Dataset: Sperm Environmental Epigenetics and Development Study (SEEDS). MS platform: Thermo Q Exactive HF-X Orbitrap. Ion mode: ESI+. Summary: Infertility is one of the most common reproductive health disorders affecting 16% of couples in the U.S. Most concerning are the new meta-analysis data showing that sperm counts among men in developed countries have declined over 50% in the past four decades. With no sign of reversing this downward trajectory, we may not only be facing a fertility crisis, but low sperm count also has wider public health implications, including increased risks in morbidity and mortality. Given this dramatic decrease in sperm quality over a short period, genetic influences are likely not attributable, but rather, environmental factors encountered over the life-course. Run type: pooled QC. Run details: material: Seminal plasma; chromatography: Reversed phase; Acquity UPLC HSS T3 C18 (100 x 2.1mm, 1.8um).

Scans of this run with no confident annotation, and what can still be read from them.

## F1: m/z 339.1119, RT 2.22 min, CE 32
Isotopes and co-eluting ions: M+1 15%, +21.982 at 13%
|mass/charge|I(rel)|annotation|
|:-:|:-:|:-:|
|339.1133|214|precursor|
|295.1223|993|C13H19N4O2S+ (loss of CO2)|
|280.0388|13||
|252.0442|41|C10H10N3O3S+ (loss of C4H9NO)|
|236.0488|999|C10H10N3O2S+|
|208.0538|86|C9H10N3OS+|
|203.0698|34||
|202.0623|12||
|193.0419|14||
|168.0126|13||
|141.9969|18||
|129.1022|17||
|127.0326|326|C5H7N2S+|
|126.0239|84||
|110.0716|20||
|95.0605|137|C5H7N2+|
|84.0804|15||
|84.0445|16||
|72.0806|15||
|70.0293|17||
|60.0812|51|C3H10N+|
|58.0654|26||
Result: Ion formula probably C14H19N4O4S+. Confidence 0.85.

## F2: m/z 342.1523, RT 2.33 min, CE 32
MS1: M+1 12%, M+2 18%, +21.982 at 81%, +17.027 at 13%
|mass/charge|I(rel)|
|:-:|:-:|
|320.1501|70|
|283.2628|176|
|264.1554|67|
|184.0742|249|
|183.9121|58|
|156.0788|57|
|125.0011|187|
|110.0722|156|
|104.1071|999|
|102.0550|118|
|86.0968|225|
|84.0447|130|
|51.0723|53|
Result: Candidate ion formulas, none certain: C20H24NO2S+ (55% of fragment height). Assuming C20H24NO2S+: peaks explained: 104.1071 C5H14NO+, 102.0550 C4H8NO2+, 86.0968 C5H12N+, 84.0447 C4H6NO+. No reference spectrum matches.

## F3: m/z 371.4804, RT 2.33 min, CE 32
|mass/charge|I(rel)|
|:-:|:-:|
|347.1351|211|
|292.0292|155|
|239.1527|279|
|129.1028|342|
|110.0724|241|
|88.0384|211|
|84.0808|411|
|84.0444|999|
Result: Fragments with one fitting formula: 129.1028 C6H13N2O+, 84.0808 C5H10N+, 84.0444 C4H6NO+. Commonly read as 84.0808 (lysine or pipecolate immonium), 84.0444 (glutamate or glutamine fragment), though other structures fit. No formula scored well. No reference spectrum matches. The spectrum may be mixed.

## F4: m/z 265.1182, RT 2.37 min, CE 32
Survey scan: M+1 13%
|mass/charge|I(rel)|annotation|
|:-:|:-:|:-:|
|265.1180|999|precursor|
|247.1056|115||
|236.8812|16||
|219.1409|12||
|208.8814|15||
|196.0604|464|C9H10NO4+ (loss of C4H7N)|
|183.1224|19||
|178.0499|854|C9H8NO3+ (loss of C4H9NO)|
|170.9940|20||
|168.0293|23||
|158.9963|31||
|150.0186|113|C7H4NO3+|
|144.9806|24||
|139.0030|12||
|132.9584|12||
|122.0595|27||
|98.9756|15||
|84.0811|16||
|84.0438|13||
Result: Likely formula C13H16N2O4 ([M+H]+, ion C13H17N2O4+). Confidence 0.76.

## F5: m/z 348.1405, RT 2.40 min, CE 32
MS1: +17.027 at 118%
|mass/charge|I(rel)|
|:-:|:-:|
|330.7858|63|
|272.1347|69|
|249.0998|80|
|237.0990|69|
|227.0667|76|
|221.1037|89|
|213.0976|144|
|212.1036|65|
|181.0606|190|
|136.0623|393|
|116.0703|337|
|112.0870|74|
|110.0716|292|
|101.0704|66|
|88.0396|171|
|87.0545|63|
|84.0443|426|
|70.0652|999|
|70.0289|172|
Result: Fragments with one fitting formula: 136.0623 C5H6N5+, 116.0703 C5H10NO2+, 112.0870 C5H10N3+, 110.0716 C5H8N3+, 101.0704 C4H9N2O+, 88.0396 C3H6NO2+, 84.0443 C4H6NO+, 70.0652 C4H8N+, 70.0289 C3H4NO+. Commonly read as 136.0623 (protonated adenine), 110.0716 (histidine immonium), 84.0443 (glutamate or glutamine fragment), though other structures fit. No formula scored well. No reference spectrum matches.

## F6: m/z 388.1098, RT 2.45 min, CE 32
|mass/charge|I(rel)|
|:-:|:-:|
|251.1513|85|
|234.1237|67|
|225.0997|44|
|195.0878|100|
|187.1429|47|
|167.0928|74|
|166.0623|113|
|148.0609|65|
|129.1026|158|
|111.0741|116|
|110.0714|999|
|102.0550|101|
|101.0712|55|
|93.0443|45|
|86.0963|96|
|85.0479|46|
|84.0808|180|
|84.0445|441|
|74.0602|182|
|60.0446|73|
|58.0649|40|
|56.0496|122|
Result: Candidate ion formulas, none certain: C13H18N5O9+ (88% of fragment height). The first would be C13H17N5O9 as [M+H]+. Assuming C13H18N5O9+: main product ions: 234.1237 C12H16N3O2+, 195.0878 C8H11N4O2+, 167.0928 C7H11N4O+, 148.0609 C5H10NO4+, 129.1026 C6H13N2O+, 110.0714 C5H8N3+, 102.0550 C4H8NO2+, 101.0712 C4H9N2O+, 93.0443 C5H5N2+, 86.0963 C5H12N+, 84.0808 C5H10N+, 84.0445 C4H6NO+, 74.0602 C3H8NO+, 60.0446 C2H6NO+, 56.0496 C3H6N+. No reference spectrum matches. The spectrum may be mixed.

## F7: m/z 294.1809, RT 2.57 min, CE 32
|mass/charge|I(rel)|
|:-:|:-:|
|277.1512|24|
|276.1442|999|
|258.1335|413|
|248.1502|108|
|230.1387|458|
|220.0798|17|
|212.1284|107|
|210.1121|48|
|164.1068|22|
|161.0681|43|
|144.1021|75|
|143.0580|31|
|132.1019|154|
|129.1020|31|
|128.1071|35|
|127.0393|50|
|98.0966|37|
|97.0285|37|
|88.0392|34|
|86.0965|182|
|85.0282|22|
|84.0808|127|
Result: Likely formula C15H23N3O3 ([M+H]+, ion C15H24N3O3+). The spectrum may be mixed.

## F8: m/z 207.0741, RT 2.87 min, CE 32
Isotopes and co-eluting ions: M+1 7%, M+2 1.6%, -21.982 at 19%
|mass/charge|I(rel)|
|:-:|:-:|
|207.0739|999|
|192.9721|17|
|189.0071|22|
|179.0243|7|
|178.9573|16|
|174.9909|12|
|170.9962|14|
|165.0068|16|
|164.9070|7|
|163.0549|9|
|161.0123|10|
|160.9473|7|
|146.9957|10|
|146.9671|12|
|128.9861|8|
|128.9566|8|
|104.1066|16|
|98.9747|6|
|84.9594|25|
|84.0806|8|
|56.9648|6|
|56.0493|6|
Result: Fragments with one fitting formula: 84.0806 C5H10N+, 56.0493 C3H6N+. Commonly read as 84.0806 (lysine or pipecolate immonium), though other structures fit. No formula scored well. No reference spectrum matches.
